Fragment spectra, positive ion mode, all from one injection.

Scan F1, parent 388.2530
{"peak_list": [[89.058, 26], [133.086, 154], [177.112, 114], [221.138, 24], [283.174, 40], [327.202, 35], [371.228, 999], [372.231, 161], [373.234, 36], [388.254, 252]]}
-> [M+NH4]+ of C16H34O9, probably Octaethylene glycol, OCCOCCOCCOCCOCCOCCOCCOCCO. Likely class: Organooxygen compounds. Confidence 0.89. Elutes at 2.5 min.
Peaks:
  m/z 388.254 precursor
  m/z 371.228 C16H35O9+ loss of NH3
  m/z 283.174 C12H27O7+ loss of C4H11NO2
  m/z 177.112 C8H17O4+
  m/z 133.086 C6H13O3+
Candidates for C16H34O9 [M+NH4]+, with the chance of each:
  0.89 Octaethylene glycol, OCCOCCOCCOCCOCCOCCOCCOCCO
  0.11 other

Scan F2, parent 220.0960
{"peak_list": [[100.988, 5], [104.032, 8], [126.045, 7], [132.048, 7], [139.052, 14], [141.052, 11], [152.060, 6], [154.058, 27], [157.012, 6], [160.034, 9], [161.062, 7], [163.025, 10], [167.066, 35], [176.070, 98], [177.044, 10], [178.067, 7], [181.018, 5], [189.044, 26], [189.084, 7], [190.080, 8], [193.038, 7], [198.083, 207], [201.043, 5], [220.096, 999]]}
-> Best ion formula, uncertain: C12H14NO3+. A better scan would help confirm this. Elutes at 2.3 min.

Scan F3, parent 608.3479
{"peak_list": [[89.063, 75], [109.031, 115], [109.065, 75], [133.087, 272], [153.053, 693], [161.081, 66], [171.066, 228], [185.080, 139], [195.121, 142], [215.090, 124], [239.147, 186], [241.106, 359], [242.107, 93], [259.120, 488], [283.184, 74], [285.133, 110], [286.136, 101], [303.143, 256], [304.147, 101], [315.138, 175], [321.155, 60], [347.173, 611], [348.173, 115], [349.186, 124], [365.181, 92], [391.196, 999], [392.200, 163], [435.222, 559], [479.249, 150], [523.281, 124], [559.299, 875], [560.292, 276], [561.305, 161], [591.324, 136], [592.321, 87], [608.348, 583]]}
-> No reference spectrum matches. Ranked ion formulas (unconfirmed): C29H54NO10S+ (100% of fragment height). Neutral losses: NH3 to 591.324. Elutes at 2.6 min.

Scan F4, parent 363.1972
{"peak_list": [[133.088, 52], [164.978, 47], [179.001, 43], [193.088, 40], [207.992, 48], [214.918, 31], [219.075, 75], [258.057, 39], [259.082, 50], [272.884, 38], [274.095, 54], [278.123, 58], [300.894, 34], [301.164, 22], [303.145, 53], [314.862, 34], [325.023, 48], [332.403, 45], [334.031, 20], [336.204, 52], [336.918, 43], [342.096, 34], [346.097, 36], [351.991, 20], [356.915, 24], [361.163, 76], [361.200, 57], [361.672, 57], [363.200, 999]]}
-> Ion formula C15H32NaO8+; adduct and structure open. Another ion of the same compound would help confirm this. Elutes at 2.7 min.

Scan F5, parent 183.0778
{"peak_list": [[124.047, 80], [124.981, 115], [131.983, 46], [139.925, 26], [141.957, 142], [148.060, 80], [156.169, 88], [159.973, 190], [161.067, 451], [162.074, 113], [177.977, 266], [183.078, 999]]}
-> Reads as inorganic or metal-containing ion. A better scan would help confirm this. Confidence 0.76. Elutes at 2.3 min.

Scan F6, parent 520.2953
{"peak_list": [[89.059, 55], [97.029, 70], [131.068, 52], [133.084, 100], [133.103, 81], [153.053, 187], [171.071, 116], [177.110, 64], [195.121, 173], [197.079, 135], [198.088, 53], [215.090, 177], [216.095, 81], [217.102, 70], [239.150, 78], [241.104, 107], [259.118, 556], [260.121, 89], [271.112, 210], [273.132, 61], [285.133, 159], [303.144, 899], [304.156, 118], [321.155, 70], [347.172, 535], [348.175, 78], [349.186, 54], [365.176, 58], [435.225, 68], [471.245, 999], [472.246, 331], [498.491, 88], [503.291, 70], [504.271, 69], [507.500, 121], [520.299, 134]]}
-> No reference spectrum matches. Ranked ion formulas (unconfirmed): C25H46NO8S+ (93% of fragment height). By mass alone: 89.059 C4H9O2+. Elutes at 2.4 min.

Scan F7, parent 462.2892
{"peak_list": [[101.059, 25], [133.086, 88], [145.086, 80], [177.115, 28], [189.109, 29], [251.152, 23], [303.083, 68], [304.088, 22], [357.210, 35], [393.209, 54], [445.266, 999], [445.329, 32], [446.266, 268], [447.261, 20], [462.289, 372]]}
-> Ion C19H44NO11+, likely [M+NH4]+ of C19H40O11; structure open. Likely class: Glycerolipids. Confidence 0.85. Elutes at 2.5 min.
Peaks:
  m/z 462.289 precursor
  m/z 445.266 C19H41O11+ loss of NH3
  m/z 145.086 C7H13O3+
  m/z 133.086 C6H13O3+
Candidates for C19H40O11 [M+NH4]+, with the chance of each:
  0.09 OCCOCCOCCOCCOCCOCC(O)COCCOCCOCCO (in silico)
  0.07 OCCOCCOCCOCCOCC(O)COCCOCCOCCOCCO (in silico)
  0.84 other

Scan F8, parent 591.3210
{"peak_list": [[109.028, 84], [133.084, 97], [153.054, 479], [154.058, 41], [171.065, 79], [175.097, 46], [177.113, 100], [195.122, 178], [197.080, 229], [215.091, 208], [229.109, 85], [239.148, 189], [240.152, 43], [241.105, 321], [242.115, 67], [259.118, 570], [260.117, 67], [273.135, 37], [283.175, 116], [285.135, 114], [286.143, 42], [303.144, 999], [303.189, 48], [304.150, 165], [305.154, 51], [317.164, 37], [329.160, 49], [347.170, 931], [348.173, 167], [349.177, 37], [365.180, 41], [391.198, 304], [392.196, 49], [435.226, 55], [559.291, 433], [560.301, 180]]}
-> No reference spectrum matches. Ranked ion formulas (unconfirmed): C32H47O10+ (96% of fragment height). Neutral losses: CH4O to 559.291. Elutes at 2.7 min.

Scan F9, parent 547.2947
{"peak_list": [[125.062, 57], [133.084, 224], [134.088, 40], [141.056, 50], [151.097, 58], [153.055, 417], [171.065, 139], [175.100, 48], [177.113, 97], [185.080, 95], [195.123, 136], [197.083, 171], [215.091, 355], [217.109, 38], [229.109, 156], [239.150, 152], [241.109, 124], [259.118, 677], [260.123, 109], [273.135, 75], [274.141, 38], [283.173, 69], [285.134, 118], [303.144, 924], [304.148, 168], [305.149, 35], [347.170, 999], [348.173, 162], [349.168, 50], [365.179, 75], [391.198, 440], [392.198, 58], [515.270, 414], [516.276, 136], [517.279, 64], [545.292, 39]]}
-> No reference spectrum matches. No formula scored well. Neutral losses: CH4O to 515.270. By mass alone: 125.062 C7H9O2+. Elutes at 2.5 min.

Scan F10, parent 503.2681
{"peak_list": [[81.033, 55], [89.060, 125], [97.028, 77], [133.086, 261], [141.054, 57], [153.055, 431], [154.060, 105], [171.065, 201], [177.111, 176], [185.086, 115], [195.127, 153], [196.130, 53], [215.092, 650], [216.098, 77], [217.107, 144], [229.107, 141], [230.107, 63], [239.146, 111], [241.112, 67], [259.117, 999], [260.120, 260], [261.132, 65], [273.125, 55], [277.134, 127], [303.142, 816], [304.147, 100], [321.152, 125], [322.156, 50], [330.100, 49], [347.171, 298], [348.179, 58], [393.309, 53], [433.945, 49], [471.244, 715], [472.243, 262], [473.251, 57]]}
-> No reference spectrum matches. No formula scored well. Neutral losses: CH4O to 471.244. By mass alone: 89.060 C4H9O2+. Elutes at 2.4 min.

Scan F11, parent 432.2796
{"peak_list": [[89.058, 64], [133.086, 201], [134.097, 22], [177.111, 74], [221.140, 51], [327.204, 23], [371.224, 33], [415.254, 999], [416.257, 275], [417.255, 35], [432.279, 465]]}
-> [M+NH4]+ of C18H38O10, probably Nonaethylene glycol, OCCOCCOCCOCCOCCOCCOCCOCCOCCO. Likely class: Organooxygen compounds. Confidence 0.86. Elutes at 2.6 min.
Peaks:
  m/z 432.279 precursor
  m/z 415.254 C18H39O10+ loss of NH3
  m/z 221.140 C10H21O5+
  m/z 177.111 C8H17O4+
  m/z 133.086 C6H13O3+
  m/z 89.058 C4H9O2+
Candidates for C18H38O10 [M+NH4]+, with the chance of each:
  0.86 Nonaethylene glycol, OCCOCCOCCOCCOCCOCCOCCOCCOCCO
  0.14 other

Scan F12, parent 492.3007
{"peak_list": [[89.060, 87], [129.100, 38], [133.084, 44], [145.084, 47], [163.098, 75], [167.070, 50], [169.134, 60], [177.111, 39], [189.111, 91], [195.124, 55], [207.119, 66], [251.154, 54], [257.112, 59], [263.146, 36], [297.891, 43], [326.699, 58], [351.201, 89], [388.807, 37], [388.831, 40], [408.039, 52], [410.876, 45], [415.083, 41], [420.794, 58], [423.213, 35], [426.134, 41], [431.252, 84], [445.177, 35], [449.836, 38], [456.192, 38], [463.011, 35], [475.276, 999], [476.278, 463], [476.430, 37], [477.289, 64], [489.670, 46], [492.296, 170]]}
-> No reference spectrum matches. Ranked ion formulas (unconfirmed): C24H43N3NaO6+ (82% of fragment height). Neutral losses: NH3 to 475.276. By mass alone: 89.060 C4H9O2+. Elutes at 2.4 min.

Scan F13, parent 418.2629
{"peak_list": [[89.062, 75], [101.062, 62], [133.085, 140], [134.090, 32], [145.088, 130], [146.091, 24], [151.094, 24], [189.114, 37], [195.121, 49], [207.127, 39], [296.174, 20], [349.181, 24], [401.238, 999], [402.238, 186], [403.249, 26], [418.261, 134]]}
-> Ion C17H40NO10+, likely [M+NH4]+ of C17H36O10; structure open. Likely class: Glycerolipids. Confidence 0.85. Elutes at 2.3 min.
Peaks:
  m/z 418.261 precursor
  m/z 402.238 C16H36NO10+ loss of CH4
  m/z 401.238 C17H37O10+ loss of NH3
  m/z 195.121 C8H19O5+
  m/z 145.088 C7H13O3+
  m/z 133.085 C6H13O3+
Candidates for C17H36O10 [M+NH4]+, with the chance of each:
  0.06 OCCOCCOCCOCCOCC(O)COCCOCCOCCO (in silico)
  0.05 OCCOCCOCCOCCOCCOCC(O)COCCOCCO (in silico)
  0.89 other

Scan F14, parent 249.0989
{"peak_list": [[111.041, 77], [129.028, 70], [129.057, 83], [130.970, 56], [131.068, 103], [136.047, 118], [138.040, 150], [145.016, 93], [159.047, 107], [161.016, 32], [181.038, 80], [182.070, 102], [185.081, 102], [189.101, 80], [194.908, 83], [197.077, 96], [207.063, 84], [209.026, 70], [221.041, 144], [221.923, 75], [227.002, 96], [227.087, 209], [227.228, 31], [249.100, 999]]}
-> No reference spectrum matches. No formula scored well. Neutral losses: CH2O2 + H2O to 185.081, C5H8 to 181.038. Elutes at 2.4 min.

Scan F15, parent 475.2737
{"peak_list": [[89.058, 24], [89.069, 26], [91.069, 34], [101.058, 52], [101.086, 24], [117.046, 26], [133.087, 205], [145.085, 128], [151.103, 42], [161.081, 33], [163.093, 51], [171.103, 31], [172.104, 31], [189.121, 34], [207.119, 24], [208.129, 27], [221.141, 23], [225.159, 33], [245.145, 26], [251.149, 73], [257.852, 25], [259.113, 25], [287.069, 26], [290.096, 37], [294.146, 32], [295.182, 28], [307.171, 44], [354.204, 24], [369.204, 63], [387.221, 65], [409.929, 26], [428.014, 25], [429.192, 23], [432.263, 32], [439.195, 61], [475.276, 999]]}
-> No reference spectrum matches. No formula scored well. By mass alone: 89.069 C3H9N2O+, 89.058 C4H9O2+. Elutes at 2.4 min.

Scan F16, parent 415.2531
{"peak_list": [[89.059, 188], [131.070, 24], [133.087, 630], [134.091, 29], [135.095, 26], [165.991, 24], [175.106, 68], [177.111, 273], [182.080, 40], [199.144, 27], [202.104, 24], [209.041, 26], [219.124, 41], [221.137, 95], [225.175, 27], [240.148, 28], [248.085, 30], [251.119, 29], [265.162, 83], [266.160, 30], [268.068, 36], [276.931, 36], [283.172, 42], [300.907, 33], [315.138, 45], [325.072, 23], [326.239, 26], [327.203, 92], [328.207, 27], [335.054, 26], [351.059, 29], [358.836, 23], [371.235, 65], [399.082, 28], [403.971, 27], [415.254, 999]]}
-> [M+H]+ of C18H38O10, probably Nonaethylene glycol, OCCOCCOCCOCCOCCOCCOCCOCCOCCO. Likely class: Organooxygen compounds. Confidence 0.79. Elutes at 2.6 min.
Peaks:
  m/z 415.254 precursor
  m/z 327.203 C14H31O8+ loss of C4H8O2
  m/z 283.172 C12H27O7+ loss of C6H12O3
  m/z 221.137 C10H21O5+ loss of C8H18O5
  m/z 219.124 C10H19O5+ loss of C8H20O5
  m/z 177.111 C8H17O4+
  m/z 133.087 C6H13O3+
  m/z 89.059 C4H9O2+
Candidates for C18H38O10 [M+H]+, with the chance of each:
  0.79 Nonaethylene glycol, OCCOCCOCCOCCOCCOCCOCCOCCOCCO
  0.21 other

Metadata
Source: Homo sapiens
Instrument: maXis
This injection: clinical group: healthy; material: facial skin swab; method: C18 reverse phase, ESI positive, maXis; extract: ethanol-water 1:1
Dataset: Shiseido skin samples
Repository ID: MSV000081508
